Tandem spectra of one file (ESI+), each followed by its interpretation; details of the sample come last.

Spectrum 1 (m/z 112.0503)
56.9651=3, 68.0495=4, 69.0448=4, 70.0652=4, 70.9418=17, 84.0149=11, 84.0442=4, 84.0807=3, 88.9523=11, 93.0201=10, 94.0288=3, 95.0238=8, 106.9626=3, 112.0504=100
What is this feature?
Likely formula C4H5N3O ([M+H]+, ion C4H6N3O+). Eluted at 1.8 min.

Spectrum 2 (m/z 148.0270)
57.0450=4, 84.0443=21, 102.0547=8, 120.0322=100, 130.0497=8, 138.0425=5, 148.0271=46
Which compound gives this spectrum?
Ion formula probably C5H7KN3+. Another ion of the same compound would help confirm this. Eluted at 1.8 min.

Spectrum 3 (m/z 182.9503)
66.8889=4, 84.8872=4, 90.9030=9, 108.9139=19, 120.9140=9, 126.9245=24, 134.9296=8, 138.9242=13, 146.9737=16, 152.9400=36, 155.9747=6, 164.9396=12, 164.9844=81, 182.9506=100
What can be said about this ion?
Reads as inorganic or metal-containing ion. Estimated probability 0.80. Eluted at 1.8 min.

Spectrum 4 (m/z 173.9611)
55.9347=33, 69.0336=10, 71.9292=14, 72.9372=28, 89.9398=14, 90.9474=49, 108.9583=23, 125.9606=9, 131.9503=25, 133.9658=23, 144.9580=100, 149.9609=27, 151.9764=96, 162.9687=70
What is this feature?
Reads as inorganic or metal-containing ion. Estimated probability 0.65. Eluted at 1.9 min.

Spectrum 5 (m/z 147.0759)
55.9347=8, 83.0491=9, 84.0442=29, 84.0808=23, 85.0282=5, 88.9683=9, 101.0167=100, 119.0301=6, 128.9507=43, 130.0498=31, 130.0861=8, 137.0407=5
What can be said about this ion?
Ion formula probably C5H11N2O3+. Eluted at 1.9 min.

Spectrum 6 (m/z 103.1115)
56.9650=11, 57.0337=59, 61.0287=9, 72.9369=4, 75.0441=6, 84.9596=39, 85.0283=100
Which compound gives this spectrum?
Likely formula C6H14O ([M+H]+, ion C6H15O+). Some main peaks are unassigned, so the spectrum may be mixed. Eluted at 1.8 min.

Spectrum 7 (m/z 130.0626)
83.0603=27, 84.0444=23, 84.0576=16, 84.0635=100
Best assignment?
Losses from the precursor: CH2O2 to 84.0576. Fragments with one fitting formula: 84.0444 C4H6NO+, 83.0603 C4H7N2+. Eluted at 1.8 min.

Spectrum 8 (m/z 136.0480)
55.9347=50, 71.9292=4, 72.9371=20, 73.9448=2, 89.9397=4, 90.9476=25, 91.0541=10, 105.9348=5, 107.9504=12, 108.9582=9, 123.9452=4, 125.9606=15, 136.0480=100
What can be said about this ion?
Composition C4H7N3NaO+; not identified further. Another ion of the same compound would help confirm this. Eluted at 1.9 min.

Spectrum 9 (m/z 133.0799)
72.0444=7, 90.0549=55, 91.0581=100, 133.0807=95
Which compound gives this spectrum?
Composition C4H10N3O2+; not identified further. The selected precursor is its M+1 isotope peak. Eluted at 1.9 min.

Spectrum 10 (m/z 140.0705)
70.9418=11, 74.0964=8, 88.9521=6, 94.0650=24 (C6H8N+ (loss of CH2O2)), 95.0604=6, 98.0598=5 (C5H8NO+ (loss of C2H2O)), 111.9682=19, 112.0755=64 (C6H10NO+ (loss of CO)), 116.9650=5, 116.9726=24, 122.0599=18 (C7H8NO+ (loss of H2O)), 129.9791=10, 138.0551=18, 140.0702=100 (C7H10NO2+ precursor)
Identity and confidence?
Ion formula probably C7H10NO2+. Estimated probability 0.83. Eluted at 1.8 min.

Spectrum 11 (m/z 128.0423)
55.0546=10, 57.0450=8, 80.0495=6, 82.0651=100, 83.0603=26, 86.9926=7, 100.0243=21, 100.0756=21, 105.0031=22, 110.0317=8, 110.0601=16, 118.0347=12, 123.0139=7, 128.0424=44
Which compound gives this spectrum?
Fragments with one fitting formula: 57.0450 C2H5N2+, 55.0546 C4H7+. Eluted at 1.8 min.

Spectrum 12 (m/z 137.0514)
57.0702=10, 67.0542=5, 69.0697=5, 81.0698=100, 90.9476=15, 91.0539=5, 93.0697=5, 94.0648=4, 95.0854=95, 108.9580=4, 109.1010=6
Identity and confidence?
Fragments with one fitting formula: 57.0702 C4H9+. Eluted at 1.8 min.

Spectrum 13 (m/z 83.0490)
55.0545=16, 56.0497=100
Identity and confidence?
Composition C5H7O+; not identified further. This scan alone may not settle the call. Eluted at 1.8 min.

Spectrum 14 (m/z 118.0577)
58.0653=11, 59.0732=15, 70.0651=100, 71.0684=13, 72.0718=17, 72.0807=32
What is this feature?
Fragments with one fitting formula: 72.0807 C4H10N+, 70.0651 C4H8N+, 58.0653 C3H8N+. Eluted at 1.9 min.

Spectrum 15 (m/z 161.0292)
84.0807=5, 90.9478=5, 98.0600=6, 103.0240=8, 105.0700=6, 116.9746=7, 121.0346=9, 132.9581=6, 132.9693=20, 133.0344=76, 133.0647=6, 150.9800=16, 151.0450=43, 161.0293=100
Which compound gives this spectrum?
Likely magnesium adduct ion: MgC4H9O5+. This scan alone may not settle the call. Estimated probability 0.92. Eluted at 1.8 min.

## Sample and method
Species: Homo sapiens
Sample: material: plasma (reference material SRM 1950); method: LC-MS/MS positive, data-dependent MS2 setting IE2
Title: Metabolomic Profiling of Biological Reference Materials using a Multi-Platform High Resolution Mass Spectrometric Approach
